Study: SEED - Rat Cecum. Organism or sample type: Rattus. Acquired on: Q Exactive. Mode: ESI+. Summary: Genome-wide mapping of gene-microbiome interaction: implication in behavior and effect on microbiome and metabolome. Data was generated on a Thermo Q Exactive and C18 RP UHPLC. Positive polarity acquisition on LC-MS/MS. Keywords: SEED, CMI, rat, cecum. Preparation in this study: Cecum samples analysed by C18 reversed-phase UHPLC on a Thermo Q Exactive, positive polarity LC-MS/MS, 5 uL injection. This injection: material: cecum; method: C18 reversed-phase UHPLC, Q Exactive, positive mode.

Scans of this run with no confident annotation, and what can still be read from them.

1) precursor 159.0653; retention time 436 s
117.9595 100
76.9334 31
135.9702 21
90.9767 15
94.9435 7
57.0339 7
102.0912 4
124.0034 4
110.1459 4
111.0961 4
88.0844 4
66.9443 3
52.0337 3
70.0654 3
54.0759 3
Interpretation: Likely inorganic or metal-containing ion.

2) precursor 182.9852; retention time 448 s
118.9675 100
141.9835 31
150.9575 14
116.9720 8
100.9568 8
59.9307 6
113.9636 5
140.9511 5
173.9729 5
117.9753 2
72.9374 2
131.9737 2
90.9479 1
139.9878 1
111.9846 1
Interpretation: Likely inorganic or metal-containing ion.

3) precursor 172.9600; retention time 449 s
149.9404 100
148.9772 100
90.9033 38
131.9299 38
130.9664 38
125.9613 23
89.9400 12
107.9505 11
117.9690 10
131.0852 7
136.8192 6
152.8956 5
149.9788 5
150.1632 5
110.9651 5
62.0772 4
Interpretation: Likely inorganic or metal-containing ion.

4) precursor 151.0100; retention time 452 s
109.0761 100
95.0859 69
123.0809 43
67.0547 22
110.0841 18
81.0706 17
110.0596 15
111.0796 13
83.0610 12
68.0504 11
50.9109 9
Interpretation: Not annotated.

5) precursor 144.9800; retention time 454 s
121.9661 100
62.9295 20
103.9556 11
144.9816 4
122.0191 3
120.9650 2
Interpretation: Likely inorganic or metal-containing ion. A better scan would help confirm this.

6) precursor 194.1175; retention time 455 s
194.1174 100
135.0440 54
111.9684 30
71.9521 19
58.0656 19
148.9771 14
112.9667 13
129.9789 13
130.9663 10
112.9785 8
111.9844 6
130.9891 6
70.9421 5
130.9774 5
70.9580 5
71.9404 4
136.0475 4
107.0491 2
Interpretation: Neutral losses: C3H9N to 135.0440. Likely formula C11H16NO2 ([M]+, ion C11H16NO2+).

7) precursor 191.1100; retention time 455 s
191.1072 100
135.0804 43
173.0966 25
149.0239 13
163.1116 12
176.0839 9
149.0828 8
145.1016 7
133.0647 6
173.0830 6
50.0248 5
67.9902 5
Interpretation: No annotation.

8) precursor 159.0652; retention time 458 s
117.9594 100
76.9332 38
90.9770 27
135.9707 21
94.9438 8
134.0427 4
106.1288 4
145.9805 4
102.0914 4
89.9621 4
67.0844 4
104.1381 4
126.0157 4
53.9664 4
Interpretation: Likely inorganic or metal-containing ion.
